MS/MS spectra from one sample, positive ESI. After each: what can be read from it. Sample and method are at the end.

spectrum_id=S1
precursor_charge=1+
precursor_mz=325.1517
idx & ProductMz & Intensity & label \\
1 & 325.1545 & 100 & C17H22N2NaO3+ (precursor) \\
2 & 99.0442 & 34 & C5H7O2+ \\
3 & 121.1013 & 11 & C9H13+ \\
4 & 149.0600 & 11 & C9H9O2+ loss of C8H13N2NaO \\
5 & 119.0857 & 10 & C9H11+ \\
6 & 123.0809 & 9 & C8H11O+ \\
7 & 81.0701 & 9 & C6H9+ \\
8 & 109.0651 & 9 & C7H9O+ \\
9 & 107.0855 & 8 & C8H11+ \\
10 & 125.0962 & 8 & C8H13O+ \\
11 & 95.0492 & 8 & C6H7O+ \\
12 & 291.1224 & 8 &  \\
13 & 289.1802 & 7 &  \\
14 & 207.1384 & 7 & C13H19O2+ loss of C4H3N2NaO \\
ID: Tentative composition C17H22N2NaO3+. Another ion of the same compound would help confirm this. Retention 4.0 min.

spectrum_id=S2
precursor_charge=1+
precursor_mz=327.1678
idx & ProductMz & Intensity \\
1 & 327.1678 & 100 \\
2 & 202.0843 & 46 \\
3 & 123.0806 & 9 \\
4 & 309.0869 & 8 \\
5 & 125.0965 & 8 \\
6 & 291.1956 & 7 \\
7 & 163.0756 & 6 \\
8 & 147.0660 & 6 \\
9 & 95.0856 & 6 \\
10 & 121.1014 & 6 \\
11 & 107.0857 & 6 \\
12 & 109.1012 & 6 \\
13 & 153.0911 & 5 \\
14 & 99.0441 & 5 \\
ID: Fragments with one fitting formula: 125.0965 C8H13O+, 123.0806 C8H11O+, 121.1014 C9H13+, 109.1012 C8H13+, 107.0857 C8H11+, 99.0441 C5H7O2+, 95.0856 C7H11+. No formula scored well. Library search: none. Retention 3.5 min.

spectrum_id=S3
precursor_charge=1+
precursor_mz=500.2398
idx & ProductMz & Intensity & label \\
1 & 345.1447 & 100 & C18H21N2O5+ loss of C8H13NO2 \\
2 & 126.0223 & 94 &  \\
3 & 363.1557 & 69 & C18H23N2O6+ loss of C8H11NO \\
4 & 464.2833 & 62 &  \\
5 & 339.2688 & 33 &  \\
6 & 180.1023 & 33 & C10H14NO2+ \\
7 & 135.1173 & 30 & C10H15+ \\
8 & 147.1173 & 28 & C11H15+ \\
9 & 107.0857 & 27 & C8H11+ \\
10 & 330.1337 & 24 & C18H20NO5+ loss of C8H14N2O2 \\
11 & 215.1796 & 24 & C16H23+ \\
12 & 119.0859 & 24 & C9H11+ \\
13 & 109.1014 & 22 & C8H13+ \\
14 & 104.1071 & 22 & C5H14NO+ \\
ID: Tentative composition C26H34N3O7+. A better scan would help confirm this. Retention 3.7 min.

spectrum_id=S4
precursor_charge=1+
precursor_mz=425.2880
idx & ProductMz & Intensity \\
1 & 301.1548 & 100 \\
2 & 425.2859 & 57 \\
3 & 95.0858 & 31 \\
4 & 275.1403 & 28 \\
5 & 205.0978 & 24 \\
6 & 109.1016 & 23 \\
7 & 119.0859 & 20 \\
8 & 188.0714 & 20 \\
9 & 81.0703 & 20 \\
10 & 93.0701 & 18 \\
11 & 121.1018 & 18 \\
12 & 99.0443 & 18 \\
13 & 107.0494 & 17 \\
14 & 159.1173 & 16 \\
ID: Fragments with one fitting formula: 159.1173 C12H15+, 121.1018 C9H13+, 119.0859 C9H11+, 109.1016 C8H13+, 107.0494 C7H7O+, 99.0443 C5H7O2+, 95.0858 C7H11+, 93.0701 C7H9+, 81.0703 C6H9+. No formula scored well. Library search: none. Retention 4.0 min.

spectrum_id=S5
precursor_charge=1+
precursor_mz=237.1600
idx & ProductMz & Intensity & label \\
1 & 209.1653 & 100 & C12H21N2O+ loss of CO \\
2 & 153.1389 & 66 & C9H17N2+ loss of C4H4O2 \\
3 & 136.1125 & 63 & C9H14N+ loss of C4H7NO2 \\
4 & 86.0966 & 24 & C5H12N+ loss of C8H9NO2 \\
5 & 181.1339 & 15 & C10H17N2O+ loss of C3H4O \\
6 & 210.1687 & 14 &  \\
7 & 126.1281 & 12 & C8H16N+ loss of C5H5NO2 \\
8 & 237.1602 & 10 & C13H21N2O2+ (precursor) \\
9 & 120.0811 & 9 & C8H10N+ loss of C5H11NO2 \\
10 & 154.1422 & 7 &  \\
11 & 137.1158 & 6 &  \\
12 & 57.0340 & 6 & C3H5O+ loss of C10H16N2O \\
13 & 192.1386 & 5 & C12H18NO+ loss of CH3NO \\
14 & 166.0862 & 4 & C9H12NO2+ loss of C4H9N \\
ID: Likely formula C13H20N2O2 ([M+H]+, ion C13H21N2O2+). Retention 3.3 min.

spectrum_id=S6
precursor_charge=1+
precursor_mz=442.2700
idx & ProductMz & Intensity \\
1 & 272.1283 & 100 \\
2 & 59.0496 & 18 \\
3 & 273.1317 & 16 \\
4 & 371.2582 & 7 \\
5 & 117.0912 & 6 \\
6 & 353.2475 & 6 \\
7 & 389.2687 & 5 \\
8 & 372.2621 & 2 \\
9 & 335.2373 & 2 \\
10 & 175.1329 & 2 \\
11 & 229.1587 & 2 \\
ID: Fragments with one fitting formula: 117.0912 C6H13O2+, 59.0496 C3H7O+. Candidate ion formulas, none certain: C25H36N3O4+ (85% of fragment height). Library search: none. Retention 3.7 min.

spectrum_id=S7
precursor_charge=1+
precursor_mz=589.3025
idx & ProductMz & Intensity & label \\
1 & 464.2182 & 100 & C26H30N3O5+ loss of C7H11NO \\
2 & 465.2245 & 75 &  \\
3 & 348.2073 & 62 & C22H26N3O+ \\
4 & 466.2332 & 59 & C26H32N3O5+ loss of C7H9NO \\
5 & 299.1393 & 56 & C17H19N2O3+ \\
6 & 346.1920 & 49 & C22H24N3O+ \\
7 & 343.1655 & 40 & C19H23N2O4+ \\
8 & 333.1840 & 34 & C21H23N3O+• \\
9 & 406.2124 & 29 & C24H28N3O3+ loss of C9H13NO3 \\
10 & 392.1975 & 18 & C23H26N3O3+ loss of C10H15NO3 \\
11 & 421.2361 & 16 & C25H31N3O3+• \\
12 & 297.1236 & 12 & C17H17N2O3+ \\
13 & 589.3019 & 11 & C33H41N4O6+ (precursor) \\
14 & 347.1958 & 10 &  \\
ID: Likely formula C33H40N4O6 ([M+H]+, ion C33H41N4O6+). Likely class: Tetrapyrroles and derivatives. Retention 3.7 min.
Candidates for C33H40N4O6 [M+H]+, with the chance of each: CC=C1C(=CC2=NC(=Cc3[nH]c(CC4NC(=O)C(CC)=C4C)c(C)c3CCC(=O)O)C(CCC(=O)O)=C2C)NC(=O)C1C (in silico) 0.13; something else 0.87

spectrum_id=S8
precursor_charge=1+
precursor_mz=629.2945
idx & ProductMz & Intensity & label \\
1 & 313.1526 & 100 & C16H22N2NaO3+ \\
2 & 381.1421 & 19 &  \\
3 & 202.0846 & 13 & C10H13NNaO2+ \\
4 & 295.1423 & 11 & C16H20N2NaO2+ \\
5 & 315.1680 & 10 &  \\
6 & 314.1561 & 10 &  \\
7 & 91.8910 & 8 &  \\
8 & 188.0686 & 7 & C9H11NNaO2+ \\
9 & 107.0862 & 6 & C8H11+ \\
10 & 80.0547 & 5 &  \\
11 & 449.1931 & 5 &  \\
12 & 147.0657 & 4 & C6H11O4+ \\
13 & 209.8783 & 4 &  \\
14 & 171.0657 & 4 & C8H11O4+ \\
ID: Likely formula C33H42N4O7 ([M+Na]+, ion C33H42N4NaO7+). Retention 3.9 min.

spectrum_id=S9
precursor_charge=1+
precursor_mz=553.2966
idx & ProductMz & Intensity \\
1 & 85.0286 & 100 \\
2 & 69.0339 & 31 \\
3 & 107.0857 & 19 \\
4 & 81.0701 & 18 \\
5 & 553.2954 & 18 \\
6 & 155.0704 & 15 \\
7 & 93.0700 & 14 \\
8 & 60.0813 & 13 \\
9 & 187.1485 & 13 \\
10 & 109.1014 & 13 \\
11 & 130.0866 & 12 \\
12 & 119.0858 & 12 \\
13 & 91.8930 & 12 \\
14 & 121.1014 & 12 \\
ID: Fragments with one fitting formula: 155.0704 C8H11O3+, 130.0866 C6H12NO2+, 121.1014 C9H13+, 119.0858 C9H11+, 109.1014 C8H13+, 107.0857 C8H11+, 93.0700 C7H9+, 85.0286 C4H5O2+, 81.0701 C6H9+, 69.0339 C4H5O+, 60.0813 C3H10N+. Candidate ion formulas, none certain: C24H45N2O12+ (83% of fragment height). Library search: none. Retention 4.1 min.

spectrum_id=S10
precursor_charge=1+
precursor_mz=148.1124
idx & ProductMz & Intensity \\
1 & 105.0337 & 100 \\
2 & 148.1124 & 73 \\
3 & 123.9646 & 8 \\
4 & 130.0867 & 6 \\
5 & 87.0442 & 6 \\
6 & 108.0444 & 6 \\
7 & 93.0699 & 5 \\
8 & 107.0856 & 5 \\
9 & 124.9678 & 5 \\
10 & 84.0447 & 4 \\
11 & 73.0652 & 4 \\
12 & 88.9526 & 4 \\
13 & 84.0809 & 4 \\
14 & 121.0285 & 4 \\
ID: The ion is C10H14N+. May be an in-source fragment. Retention 3.6 min.

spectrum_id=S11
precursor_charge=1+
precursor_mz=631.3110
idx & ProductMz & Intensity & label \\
1 & 329.1473 & 100 &  \\
2 & 202.0843 & 57 & C10H13NNaO2+ \\
3 & 204.0633 & 27 & C9H11NNaO3+ \\
4 & 325.1524 & 18 &  \\
5 & 330.1501 & 16 &  \\
6 & 132.0424 & 14 & C6H7NNaO+ \\
7 & 331.1632 & 12 & C16H24N2NaO4+ \\
8 & 146.0581 & 8 & C7H9NNaO+ \\
9 & 205.0718 & 6 &  \\
10 & 345.1433 & 5 & C16H22N2NaO5+ \\
11 & 180.1021 & 5 & C10H14NO2+ \\
12 & 206.0796 & 5 & C9H13NNaO3+ \\
13 & 203.0879 & 5 &  \\
14 & 191.0560 & 5 &  \\
ID: Tentative composition C33H44N4NaO7+. Retention 3.7 min.
Candidates for C33H44N4O7 [M+Na]+, with the chance of each: CCC1=C(C)C(Cc2[nH]c(Cc3[nH]c(CC4NC(=O)C(C)=C4CCO)c(C)c3CCC(=O)O)c(CCC(=O)O)c2C)NC1=O 0.25; something else 0.75

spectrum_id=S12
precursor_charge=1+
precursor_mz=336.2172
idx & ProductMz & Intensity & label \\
1 & 85.0285 & 100 & C4H5O2+ \\
2 & 336.2169 & 43 & C19H30NO4+ (precursor) \\
3 & 164.0707 & 28 & C9H10NO2+ loss of C10H20O2 \\
4 & 147.1171 & 26 & C11H15+ loss of C8H15NO4 \\
5 & 208.0971 & 24 & C11H14NO3+ loss of C8H16O \\
6 & 138.0916 & 21 & C8H12NO+ loss of C11H18O3 \\
7 & 95.0856 & 15 & C7H11+ \\
8 & 105.0700 & 10 & C8H9+ \\
9 & 277.1434 & 10 & C16H21O4+ loss of C3H9N \\
10 & 81.0701 & 9 & C6H9+ \\
11 & 93.0700 & 9 & C7H9+ \\
12 & 175.1119 & 7 & C12H15O+ loss of C7H15NO3 \\
13 & 119.0858 & 7 & C9H11+ \\
14 & 60.0812 & 7 & C3H10N+ \\
ID: The ion is C19H30NO4+. Likely class: Fatty Acyls. A better scan would help confirm this. Retention 3.6 min.

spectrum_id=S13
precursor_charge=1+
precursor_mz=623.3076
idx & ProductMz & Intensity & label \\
1 & 301.1549 & 100 & C17H21N2O3+ \\
2 & 468.2134 & 25 & C25H30N3O6+ loss of C8H13NO2 \\
3 & 299.1390 & 23 & C17H19N2O3+ \\
4 & 208.0970 & 19 & C11H14NO3+ \\
5 & 138.0918 & 13 & C8H12NO+ \\
6 & 302.1591 & 12 &  \\
7 & 305.1504 & 12 & C16H21N2O4+ \\
8 & 287.1389 & 10 & C16H19N2O3+ \\
9 & 91.8923 & 10 &  \\
10 & 353.2303 & 9 & C15H33N2O7+ \\
11 & 246.1620 & 9 &  \\
12 & 89.0598 & 8 &  \\
13 & 148.0760 & 8 & C9H10NO+ \\
14 & 479.0702 & 7 &  \\
ID: Tentative composition C33H43N4O8+. Likely class: Tetrapyrroles and derivatives. Retention 3.9 min.

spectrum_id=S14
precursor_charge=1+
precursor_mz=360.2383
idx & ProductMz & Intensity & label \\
1 & 165.0548 & 100 & C9H9O3+ loss of C9H25NO3 \\
2 & 301.1551 & 59 &  \\
3 & 163.0755 & 22 & C10H11O2+ loss of C8H23NO4 \\
4 & 112.0758 & 17 & C6H10NO+ \\
5 & 99.0443 & 16 & C5H7O2+ \\
6 & 86.0967 & 14 & C5H12N+ \\
7 & 93.0701 & 11 & C7H9+ \\
8 & 72.0811 & 10 & C4H10N+ \\
9 & 328.1544 & 10 &  \\
10 & 95.0856 & 9 & C7H11+ \\
11 & 107.0858 & 9 & C8H11+ \\
12 & 81.0701 & 9 & C6H9+ \\
13 & 307.1909 & 9 & C18H27O4+ loss of 2 H2O + NH3 \\
14 & 133.1016 & 8 & C10H13+ \\
ID: Tentative composition C18H34NO6+. Retention 4.0 min.

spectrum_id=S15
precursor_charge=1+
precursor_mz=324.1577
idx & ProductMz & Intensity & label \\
1 & 324.1576 & 100 & C18H23NNaO3+ (precursor) \\
2 & 207.1382 & 19 & C13H19O2+ loss of C5H4NNaO \\
3 & 289.1802 & 18 &  \\
4 & 125.0962 & 15 & C8H13O+ loss of C10H10NNaO2 \\
5 & 123.0805 & 15 & C8H11O+ \\
6 & 134.0969 & 14 & C9H12N+ loss of C9H11NaO3 \\
7 & 121.1013 & 12 & C9H13+ \\
8 & 95.0857 & 12 & C7H11+ \\
9 & 143.1071 & 12 & C8H15O2+ loss of C10H8NNaO \\
10 & 137.0963 & 12 & C9H13O+ loss of C9H10NNaO2 \\
11 & 81.0700 & 12 & C6H9+ \\
12 & 149.0961 & 11 & C10H13O+ loss of C8H10NNaO2 \\
13 & 93.0699 & 11 & C7H9+ \\
14 & 135.0806 & 9 & C9H11O+ loss of C9H12NNaO2 \\
ID: Likely formula C18H23NO3 ([M+Na]+, ion C18H23NNaO3+). Another ion of the same compound would help confirm this. Retention 4.0 min.

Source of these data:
Sample origin: Homo sapiens
Instrument: Q Exactive
Study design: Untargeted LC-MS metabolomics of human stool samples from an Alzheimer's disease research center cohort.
Material: stool
Project: U19 Stanford ADRC Samples
Keywords: metabolomics, stool samples
MassIVE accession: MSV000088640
